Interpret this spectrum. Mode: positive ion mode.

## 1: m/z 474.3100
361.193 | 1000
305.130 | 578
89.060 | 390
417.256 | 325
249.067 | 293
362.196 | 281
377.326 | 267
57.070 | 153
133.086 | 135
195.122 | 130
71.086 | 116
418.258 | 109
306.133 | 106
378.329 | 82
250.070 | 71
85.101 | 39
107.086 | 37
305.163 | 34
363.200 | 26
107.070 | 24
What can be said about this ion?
Low-mass fragments fit 89.060 C4H9O2+, 71.086 C5H11+, 57.070 C4H9+. It comes off at 356 s.

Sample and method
Source: Rattus norvegicus
Mass spectrometer: Q Exactive
Material: feces
Data set: ONR RatStudy
